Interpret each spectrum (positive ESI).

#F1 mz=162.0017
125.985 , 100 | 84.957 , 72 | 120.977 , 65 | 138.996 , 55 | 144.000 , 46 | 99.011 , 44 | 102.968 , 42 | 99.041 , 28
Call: Likely inorganic or metal-containing ion. This scan alone may not settle the call. Confidence 0.63. Elutes at 4.0 min.

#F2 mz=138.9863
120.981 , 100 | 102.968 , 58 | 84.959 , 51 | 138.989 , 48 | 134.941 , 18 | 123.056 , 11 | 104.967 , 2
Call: Likely inorganic or metal-containing ion. This scan alone may not settle the call. Confidence 0.75. Elutes at 4.1 min.

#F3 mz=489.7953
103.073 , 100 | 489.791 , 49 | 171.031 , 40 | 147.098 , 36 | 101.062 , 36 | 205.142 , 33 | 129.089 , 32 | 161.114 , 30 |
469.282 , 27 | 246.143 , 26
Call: Unknown. Elutes at 4.4 min.

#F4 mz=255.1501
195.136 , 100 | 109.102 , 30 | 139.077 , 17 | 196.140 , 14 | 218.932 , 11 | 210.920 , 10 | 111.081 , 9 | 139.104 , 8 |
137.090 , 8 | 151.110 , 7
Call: Ranked ion formulas (unconfirmed): C14H24O2P+ (48% of fragment height). Elutes at 4.5 min.

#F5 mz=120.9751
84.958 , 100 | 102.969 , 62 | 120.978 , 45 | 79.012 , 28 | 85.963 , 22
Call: Likely inorganic or metal-containing ion. Confidence 0.80. Elutes at 4.8 min.

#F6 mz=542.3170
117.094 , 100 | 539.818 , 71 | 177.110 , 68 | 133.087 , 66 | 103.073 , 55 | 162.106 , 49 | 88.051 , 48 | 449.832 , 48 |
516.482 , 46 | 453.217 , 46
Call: Tentative composition C24H48NO12+. This scan alone may not settle the call. Much of the strong signal is not assigned to this ion. Elutes at 5.3 min.

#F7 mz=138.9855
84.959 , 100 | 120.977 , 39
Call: Likely inorganic or metal-containing ion. This scan alone may not settle the call. Confidence 0.78. Elutes at 5.6 min.

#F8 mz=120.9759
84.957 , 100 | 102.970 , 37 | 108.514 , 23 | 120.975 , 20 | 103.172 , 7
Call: Likely inorganic or metal-containing ion. This scan alone may not settle the call. Confidence 0.71. Elutes at 5.6 min.

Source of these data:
Organism or sample type: Homo sapiens
Mass spectrometer: maXis
Extract: ethanol-water 1:1
Clinical group: healthy
Method: C18 reverse phase, ESI positive, maXis
Material: facial skin swab
Dataset: Shiseido skin samples
